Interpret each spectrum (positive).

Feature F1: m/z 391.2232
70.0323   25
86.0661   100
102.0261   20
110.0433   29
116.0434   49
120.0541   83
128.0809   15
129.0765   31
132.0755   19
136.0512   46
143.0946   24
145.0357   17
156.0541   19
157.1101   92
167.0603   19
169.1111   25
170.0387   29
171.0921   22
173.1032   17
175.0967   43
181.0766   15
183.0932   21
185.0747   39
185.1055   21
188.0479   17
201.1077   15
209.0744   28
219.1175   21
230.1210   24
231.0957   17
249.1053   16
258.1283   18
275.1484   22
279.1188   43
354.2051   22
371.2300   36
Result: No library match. Formula: undetermined. Low-mass fragments fit 173.1032 C6H13N4O2+, 171.0921 C11H11N2+. tR 2.6 min.

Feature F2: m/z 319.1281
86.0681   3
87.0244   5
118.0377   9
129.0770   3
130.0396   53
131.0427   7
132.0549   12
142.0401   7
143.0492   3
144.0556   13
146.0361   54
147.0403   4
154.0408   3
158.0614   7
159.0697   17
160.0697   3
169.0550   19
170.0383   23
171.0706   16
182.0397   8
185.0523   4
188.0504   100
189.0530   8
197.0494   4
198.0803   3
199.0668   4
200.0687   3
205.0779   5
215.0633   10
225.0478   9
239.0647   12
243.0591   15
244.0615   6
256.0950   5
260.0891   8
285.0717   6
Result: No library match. Formula: undetermined. Low-mass fragments fit 144.0556 C8H6N3+, 132.0549 C7H6N3+, 130.0396 C7H4N3+. tR 1.7 min.

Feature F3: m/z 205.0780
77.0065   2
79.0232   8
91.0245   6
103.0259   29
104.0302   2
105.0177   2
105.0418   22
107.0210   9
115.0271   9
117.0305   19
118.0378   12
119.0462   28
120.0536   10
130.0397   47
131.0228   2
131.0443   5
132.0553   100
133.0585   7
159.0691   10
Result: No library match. Formula: undetermined. tR 2.4 min.

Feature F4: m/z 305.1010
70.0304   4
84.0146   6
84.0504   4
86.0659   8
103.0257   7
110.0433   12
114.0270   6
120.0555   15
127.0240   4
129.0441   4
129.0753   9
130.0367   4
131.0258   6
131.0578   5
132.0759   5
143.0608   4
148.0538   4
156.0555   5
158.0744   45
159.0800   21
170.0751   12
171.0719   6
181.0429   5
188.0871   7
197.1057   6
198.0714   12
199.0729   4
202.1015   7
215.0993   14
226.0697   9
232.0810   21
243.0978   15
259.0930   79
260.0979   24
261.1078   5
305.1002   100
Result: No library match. Formula: undetermined. Low-mass fragments fit 156.0555 C9H6N3+, 120.0555 C6H6N3+. tR 2.3 min.

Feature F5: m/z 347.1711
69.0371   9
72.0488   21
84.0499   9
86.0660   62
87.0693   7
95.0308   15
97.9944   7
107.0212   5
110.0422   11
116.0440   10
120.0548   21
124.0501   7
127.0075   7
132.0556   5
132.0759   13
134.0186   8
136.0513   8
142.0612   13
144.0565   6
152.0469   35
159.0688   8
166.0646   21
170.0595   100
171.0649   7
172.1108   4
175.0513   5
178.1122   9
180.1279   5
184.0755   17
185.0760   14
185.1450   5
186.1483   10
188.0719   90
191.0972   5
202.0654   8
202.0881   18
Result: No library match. Formula: undetermined. Low-mass fragments fit 124.0501 C5H6N3O+, 120.0548 C6H6N3+. tR 2.9 min.

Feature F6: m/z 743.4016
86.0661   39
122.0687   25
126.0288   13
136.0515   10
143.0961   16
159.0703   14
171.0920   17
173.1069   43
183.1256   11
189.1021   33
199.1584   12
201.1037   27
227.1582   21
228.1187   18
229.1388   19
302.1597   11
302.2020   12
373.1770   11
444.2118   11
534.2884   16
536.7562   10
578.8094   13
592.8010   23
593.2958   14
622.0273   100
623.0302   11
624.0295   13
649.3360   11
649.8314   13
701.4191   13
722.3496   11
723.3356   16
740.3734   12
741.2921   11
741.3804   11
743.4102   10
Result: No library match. Formula: undetermined. Low-mass fragments fit 173.1069 C11H13N2+, 171.0920 C11H11N2+. tR 3.2 min.

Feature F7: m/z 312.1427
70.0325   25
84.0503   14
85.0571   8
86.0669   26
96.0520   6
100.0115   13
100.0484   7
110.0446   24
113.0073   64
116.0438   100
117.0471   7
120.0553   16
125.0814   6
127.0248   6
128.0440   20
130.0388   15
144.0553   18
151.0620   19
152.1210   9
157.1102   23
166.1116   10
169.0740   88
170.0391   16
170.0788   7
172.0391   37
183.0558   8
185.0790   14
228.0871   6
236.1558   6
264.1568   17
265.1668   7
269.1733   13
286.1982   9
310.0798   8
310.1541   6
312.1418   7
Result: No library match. Formula: undetermined. Low-mass fragments fit 144.0553 C8H6N3+, 125.0814 C5H9N4+, 120.0553 C6H6N3+. tR 2.7 min.

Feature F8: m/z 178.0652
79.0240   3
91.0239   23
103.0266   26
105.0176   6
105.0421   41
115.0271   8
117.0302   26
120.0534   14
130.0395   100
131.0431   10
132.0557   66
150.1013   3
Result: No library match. Formula: undetermined. tR 2.4 min.

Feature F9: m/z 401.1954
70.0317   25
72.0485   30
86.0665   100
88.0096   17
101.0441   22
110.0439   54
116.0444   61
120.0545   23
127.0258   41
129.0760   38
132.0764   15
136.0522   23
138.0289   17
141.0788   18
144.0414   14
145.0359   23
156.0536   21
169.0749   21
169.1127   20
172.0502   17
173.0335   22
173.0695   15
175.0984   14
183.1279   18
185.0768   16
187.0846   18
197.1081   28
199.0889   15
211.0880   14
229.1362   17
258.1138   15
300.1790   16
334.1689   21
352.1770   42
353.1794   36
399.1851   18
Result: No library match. Formula: undetermined. Low-mass fragments fit 138.0289 C5H4N3O2+. tR 2.4 min.

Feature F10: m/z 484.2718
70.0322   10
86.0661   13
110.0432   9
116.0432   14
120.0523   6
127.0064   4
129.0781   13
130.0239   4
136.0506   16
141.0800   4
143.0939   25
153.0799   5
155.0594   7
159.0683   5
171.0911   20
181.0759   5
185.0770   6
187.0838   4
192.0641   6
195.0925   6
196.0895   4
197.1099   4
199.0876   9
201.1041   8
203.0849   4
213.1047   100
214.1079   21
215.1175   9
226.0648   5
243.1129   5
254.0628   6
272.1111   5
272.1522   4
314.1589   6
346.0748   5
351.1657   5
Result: Tentative composition C29H34N5O2+. Much of the strong signal is not assigned to this ion. tR 2.6 min.

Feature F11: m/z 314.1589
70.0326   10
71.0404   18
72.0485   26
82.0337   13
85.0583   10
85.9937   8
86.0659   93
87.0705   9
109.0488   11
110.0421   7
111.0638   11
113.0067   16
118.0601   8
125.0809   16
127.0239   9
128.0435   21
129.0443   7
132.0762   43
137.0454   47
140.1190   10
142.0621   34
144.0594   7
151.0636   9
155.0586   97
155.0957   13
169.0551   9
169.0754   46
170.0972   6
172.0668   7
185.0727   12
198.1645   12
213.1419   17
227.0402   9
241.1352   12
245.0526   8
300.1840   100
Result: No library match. Formula: undetermined. Low-mass fragments fit 170.0972 C12H12N+, 109.0488 C3H9O4+. tR 3.1 min.

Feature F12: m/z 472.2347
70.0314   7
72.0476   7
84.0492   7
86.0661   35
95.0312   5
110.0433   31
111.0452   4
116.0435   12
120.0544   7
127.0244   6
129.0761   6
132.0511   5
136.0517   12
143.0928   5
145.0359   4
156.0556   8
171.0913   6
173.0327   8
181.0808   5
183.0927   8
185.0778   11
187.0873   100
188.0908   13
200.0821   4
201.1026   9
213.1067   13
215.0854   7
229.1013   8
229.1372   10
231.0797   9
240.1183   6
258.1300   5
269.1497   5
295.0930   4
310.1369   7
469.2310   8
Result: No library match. Formula: undetermined. Low-mass fragments fit 171.0913 C11H11N2+, 156.0556 C9H6N3+. tR 2.3 min.

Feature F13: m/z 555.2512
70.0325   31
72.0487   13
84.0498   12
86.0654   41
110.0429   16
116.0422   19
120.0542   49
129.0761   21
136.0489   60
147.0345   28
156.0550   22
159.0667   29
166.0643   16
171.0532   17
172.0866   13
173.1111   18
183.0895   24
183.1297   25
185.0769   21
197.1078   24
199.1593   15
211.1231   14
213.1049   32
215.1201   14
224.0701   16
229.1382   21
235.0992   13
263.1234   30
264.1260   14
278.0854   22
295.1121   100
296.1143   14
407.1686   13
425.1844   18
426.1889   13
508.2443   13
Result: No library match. Formula: undetermined. Low-mass fragments fit 172.0866 C10H10N3+, 156.0550 C9H6N3+. tR 2.8 min.

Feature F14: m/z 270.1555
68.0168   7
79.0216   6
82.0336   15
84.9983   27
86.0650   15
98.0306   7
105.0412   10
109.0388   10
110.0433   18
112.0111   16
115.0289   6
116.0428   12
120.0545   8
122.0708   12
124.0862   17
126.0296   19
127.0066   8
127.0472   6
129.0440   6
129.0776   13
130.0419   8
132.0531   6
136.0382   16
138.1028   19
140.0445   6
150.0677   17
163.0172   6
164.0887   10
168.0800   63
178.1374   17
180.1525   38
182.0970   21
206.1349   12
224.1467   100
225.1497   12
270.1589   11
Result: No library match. Formula: undetermined. Low-mass fragments fit 124.0862 C6H10N3+, 122.0708 C6H8N3+, 109.0388 C5H5N2O+. tR 2.7 min.

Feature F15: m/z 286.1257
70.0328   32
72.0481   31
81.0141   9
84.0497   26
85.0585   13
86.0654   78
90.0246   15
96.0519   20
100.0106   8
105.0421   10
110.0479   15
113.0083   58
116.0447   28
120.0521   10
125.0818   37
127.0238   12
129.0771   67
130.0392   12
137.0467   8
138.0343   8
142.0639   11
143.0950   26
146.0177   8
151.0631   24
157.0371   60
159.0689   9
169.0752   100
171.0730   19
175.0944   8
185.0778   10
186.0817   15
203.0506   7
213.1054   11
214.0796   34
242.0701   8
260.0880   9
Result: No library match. Formula: undetermined. Low-mass fragments fit 130.0392 C7H4N3+, 125.0818 C5H9N4+. tR 2.2 min.

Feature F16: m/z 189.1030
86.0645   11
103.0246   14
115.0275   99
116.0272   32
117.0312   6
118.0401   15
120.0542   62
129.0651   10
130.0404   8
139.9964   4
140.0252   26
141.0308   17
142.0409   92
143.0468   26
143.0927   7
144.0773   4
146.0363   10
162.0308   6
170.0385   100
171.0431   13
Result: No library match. Formula: undetermined. tR 1.5 min.

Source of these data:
Study organism: Several mushrooms species
MS platform: impact HD
This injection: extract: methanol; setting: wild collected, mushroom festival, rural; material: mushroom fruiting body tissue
Study: Mount Pisgah Mushrooms 2019 Samples
